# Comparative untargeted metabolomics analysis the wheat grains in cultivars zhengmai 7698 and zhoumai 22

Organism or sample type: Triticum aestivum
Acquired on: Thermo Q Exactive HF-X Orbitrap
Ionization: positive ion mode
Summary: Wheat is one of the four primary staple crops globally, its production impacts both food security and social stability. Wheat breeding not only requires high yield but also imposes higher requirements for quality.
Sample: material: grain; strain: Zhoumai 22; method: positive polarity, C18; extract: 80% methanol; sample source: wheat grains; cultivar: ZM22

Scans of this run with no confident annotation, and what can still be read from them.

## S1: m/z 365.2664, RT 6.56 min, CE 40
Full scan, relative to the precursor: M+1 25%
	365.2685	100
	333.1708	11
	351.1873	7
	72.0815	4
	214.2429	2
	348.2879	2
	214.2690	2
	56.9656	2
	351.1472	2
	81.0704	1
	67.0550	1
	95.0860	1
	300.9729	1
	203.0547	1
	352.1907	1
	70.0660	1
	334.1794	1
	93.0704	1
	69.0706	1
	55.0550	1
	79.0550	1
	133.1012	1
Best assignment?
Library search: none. Formula: undetermined. By mass alone: 95.0860 C7H11+, 81.0704 C6H9+, 72.0815 C4H10N+, 70.0660 C4H8N+, 67.0550 C5H7+.

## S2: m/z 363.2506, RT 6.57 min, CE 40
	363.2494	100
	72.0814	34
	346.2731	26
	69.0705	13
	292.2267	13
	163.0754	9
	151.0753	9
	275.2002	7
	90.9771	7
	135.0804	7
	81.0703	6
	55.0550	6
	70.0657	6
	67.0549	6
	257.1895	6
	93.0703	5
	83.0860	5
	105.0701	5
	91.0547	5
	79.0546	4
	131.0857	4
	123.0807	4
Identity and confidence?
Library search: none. Formula: undetermined. By mass alone: 81.0703 C6H9+, 72.0814 C4H10N+, 70.0657 C4H8N+, 69.0705 C5H9+, 55.0550 C4H7+. The spectrum may be mixed.

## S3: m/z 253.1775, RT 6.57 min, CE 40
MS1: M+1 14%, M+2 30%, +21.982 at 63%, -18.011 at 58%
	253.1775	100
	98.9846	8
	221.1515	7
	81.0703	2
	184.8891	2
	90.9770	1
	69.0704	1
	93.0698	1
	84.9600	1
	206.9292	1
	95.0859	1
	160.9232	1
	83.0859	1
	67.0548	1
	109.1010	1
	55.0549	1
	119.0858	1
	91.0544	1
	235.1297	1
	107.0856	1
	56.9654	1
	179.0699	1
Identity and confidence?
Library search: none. Formula: undetermined. Mass differences fit CH4O to 221.1515. By mass alone: 83.0859 C6H11+, 69.0704 C5H9+, 55.0549 C4H7+.

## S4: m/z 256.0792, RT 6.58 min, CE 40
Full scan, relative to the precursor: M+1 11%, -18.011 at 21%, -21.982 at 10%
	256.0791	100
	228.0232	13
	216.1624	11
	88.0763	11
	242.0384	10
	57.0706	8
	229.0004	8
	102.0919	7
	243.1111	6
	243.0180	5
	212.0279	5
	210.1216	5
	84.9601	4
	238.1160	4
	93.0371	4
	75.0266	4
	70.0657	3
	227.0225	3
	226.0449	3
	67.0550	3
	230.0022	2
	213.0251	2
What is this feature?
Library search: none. Formula: undetermined. By mass alone: 102.0919 C5H12NO+, 88.0763 C4H10NO+, 70.0657 C4H8N+, 67.0550 C5H7+, 57.0706 C4H9+.

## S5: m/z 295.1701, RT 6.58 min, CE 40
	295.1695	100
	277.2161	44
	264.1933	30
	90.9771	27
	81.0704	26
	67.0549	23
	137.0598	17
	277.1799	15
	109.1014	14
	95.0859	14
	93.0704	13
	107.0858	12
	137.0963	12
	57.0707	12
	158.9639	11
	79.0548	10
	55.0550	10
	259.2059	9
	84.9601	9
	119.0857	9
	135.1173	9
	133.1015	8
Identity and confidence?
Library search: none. Formula: undetermined. By mass alone: 109.1014 C8H13+, 95.0859 C7H11+, 93.0704 C7H9+, 81.0704 C6H9+, 67.0549 C5H7+. The spectrum may be mixed.

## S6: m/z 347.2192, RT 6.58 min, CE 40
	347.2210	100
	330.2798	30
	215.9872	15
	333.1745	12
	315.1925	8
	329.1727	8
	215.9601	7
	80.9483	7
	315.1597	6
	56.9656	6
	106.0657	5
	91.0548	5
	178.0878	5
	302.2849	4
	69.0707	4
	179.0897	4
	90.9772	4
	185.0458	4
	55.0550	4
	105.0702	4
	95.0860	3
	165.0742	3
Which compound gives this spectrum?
Ion formula C19H32NaO4+; adduct and structure open. This ion alone may not settle the call. The spectrum may be mixed.

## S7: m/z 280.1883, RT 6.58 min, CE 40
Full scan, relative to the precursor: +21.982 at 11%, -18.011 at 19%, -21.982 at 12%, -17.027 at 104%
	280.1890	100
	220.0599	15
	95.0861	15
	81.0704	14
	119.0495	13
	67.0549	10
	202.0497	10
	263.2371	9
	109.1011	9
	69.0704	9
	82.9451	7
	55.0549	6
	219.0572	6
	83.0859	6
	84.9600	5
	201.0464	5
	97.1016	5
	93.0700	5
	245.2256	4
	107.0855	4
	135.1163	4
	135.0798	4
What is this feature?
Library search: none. Formula: undetermined. By mass alone: 109.1011 C8H13+, 95.0861 C7H11+, 81.0704 C6H9+, 69.0704 C5H9+, 67.0549 C5H7+.

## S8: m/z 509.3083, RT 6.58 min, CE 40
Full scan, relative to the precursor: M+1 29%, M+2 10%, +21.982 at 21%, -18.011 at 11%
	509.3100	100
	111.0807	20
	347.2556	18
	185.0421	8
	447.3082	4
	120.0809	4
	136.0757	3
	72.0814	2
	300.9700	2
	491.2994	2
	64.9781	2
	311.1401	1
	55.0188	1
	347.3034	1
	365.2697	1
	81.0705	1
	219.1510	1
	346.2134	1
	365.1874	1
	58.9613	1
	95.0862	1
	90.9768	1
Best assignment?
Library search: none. Formula: undetermined. Mass differences fit C6H10O5 to 347.2556. By mass alone: 120.0809 C8H10N+, 111.0807 C7H11O+, 81.0705 C6H9+, 72.0814 C4H10N+.

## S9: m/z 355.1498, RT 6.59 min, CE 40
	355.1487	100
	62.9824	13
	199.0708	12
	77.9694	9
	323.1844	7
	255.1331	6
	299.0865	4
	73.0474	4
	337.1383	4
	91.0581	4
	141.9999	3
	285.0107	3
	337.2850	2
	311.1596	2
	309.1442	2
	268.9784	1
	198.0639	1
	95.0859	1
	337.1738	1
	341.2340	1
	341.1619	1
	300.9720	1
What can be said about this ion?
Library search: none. Formula: undetermined. By mass alone: 95.0859 C7H11+. The spectrum may be mixed.

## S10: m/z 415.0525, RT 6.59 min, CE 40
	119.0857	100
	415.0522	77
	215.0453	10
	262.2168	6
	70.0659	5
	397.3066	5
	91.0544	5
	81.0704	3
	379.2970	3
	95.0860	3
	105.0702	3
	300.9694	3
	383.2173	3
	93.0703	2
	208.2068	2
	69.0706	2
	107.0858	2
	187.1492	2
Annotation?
Tentative composition C20H14Cl2FN4O+. The spectrum may be mixed.

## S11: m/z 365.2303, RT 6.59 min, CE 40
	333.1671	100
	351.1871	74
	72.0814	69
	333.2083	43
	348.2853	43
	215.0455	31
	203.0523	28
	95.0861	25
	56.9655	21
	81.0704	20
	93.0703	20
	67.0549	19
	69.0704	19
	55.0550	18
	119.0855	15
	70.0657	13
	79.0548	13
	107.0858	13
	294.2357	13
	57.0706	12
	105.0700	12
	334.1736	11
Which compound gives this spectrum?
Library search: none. Formula: undetermined. By mass alone: 95.0861 C7H11+, 93.0703 C7H9+, 81.0704 C6H9+, 72.0814 C4H10N+, 67.0549 C5H7+. The spectrum may be mixed.

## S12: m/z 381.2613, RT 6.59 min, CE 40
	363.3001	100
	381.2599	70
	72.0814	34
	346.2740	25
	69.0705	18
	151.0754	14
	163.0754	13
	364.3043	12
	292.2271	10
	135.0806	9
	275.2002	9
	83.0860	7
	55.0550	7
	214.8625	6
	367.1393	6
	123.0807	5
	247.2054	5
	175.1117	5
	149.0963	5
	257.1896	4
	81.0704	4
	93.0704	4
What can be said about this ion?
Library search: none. Formula: undetermined. By mass alone: 135.0806 C9H11O+, 83.0860 C6H11+, 72.0814 C4H10N+, 69.0705 C5H9+, 55.0550 C4H7+. The spectrum may be mixed.

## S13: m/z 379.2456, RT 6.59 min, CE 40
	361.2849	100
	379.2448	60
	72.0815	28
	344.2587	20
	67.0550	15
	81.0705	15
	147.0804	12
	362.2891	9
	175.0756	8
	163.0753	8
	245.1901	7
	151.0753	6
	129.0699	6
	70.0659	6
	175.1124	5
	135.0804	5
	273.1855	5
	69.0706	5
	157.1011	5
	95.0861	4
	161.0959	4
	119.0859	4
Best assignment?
Tentative composition C20H36NaO5+. This ion alone may not settle the call. The spectrum may be mixed.

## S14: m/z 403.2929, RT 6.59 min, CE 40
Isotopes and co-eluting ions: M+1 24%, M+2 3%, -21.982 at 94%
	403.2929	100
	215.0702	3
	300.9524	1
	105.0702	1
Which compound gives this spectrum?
Ion formula C22H40N2NaO3+; adduct and structure open. This scan alone may not settle the call.

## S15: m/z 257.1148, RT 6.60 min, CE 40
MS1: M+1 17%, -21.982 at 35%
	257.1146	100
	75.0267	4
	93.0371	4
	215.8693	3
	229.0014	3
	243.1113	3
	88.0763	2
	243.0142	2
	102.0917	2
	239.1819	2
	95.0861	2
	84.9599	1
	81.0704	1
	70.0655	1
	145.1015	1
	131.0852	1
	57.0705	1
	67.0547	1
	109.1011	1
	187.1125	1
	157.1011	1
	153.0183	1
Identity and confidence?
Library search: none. Formula: undetermined. By mass alone: 102.0917 C5H12NO+, 95.0861 C7H11+, 88.0763 C4H10NO+, 81.0704 C6H9+, 70.0655 C4H8N+.

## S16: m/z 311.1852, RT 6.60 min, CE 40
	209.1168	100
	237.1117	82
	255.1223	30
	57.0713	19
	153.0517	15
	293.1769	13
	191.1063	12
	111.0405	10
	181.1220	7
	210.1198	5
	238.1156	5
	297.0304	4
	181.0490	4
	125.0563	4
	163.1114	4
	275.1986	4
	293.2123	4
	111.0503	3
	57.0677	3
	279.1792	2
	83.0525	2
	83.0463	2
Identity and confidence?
Likely formula C17H26O5 ([M+H]+, ion C17H27O5+). The spectrum may be mixed.

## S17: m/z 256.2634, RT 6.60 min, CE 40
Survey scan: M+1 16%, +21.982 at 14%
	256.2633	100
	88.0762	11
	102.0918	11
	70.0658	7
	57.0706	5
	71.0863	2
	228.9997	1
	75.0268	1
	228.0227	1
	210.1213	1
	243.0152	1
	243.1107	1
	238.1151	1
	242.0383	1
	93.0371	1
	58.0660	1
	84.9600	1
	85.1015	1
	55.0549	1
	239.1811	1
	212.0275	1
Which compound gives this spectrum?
[M+H]+ of C16H33NO; a weak lead is 4-Dodecylmorpholine, CCCCCCCCCCCCN1CCOCC1 or something close to it. Class: Organonitrogen compounds.
Possible structures (probability): 4-Dodecylmorpholine, CCCCCCCCCCCCN1CCOCC1 as [M+H]+: 57% | Lauryldiethanolamine, CCCCCCCCCCCCN(CCO)CCO as [M+H-H2O]+: 13% | none of these: 30%

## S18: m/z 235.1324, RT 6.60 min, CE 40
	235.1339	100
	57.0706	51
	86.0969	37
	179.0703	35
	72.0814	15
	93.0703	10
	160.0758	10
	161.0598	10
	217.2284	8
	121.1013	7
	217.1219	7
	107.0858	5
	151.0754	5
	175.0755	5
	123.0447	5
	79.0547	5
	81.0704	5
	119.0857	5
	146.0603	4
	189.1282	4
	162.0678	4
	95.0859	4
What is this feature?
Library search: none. Formula: undetermined. Mass differences fit C4H8 to 179.0703. By mass alone: 121.1013 C9H13+, 93.0703 C7H9+, 86.0969 C5H12N+, 72.0814 C4H10N+, 57.0706 C4H9+. The spectrum may be mixed.

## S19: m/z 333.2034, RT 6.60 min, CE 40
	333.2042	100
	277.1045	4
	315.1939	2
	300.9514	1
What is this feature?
Ion formula C18H30NaO4+; adduct and structure open. This ion alone may not settle the call. The spectrum may be mixed.

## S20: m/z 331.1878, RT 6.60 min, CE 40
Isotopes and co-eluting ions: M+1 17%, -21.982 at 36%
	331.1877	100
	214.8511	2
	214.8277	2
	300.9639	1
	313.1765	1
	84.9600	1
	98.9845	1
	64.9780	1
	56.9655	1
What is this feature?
Tentative composition C18H28NaO4+. This scan alone may not settle the call.

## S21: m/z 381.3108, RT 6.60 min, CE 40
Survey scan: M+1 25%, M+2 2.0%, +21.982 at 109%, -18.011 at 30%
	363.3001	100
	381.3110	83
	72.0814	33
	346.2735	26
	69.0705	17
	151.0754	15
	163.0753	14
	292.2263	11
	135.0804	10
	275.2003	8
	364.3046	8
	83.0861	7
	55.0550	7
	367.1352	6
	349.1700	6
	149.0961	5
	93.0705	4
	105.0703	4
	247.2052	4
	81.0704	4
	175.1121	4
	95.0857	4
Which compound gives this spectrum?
Tentative composition C22H41N2O3+.

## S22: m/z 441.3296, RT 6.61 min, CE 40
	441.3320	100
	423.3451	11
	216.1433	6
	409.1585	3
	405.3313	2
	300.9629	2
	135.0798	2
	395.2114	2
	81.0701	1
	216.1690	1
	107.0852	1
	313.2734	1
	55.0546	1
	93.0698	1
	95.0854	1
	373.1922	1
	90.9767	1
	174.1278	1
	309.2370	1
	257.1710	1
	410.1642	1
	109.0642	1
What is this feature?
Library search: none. Formula: undetermined. By mass alone: 107.0852 C8H11+, 95.0854 C7H11+, 93.0698 C7H9+, 81.0701 C6H9+, 55.0546 C4H7+. The spectrum may be mixed.
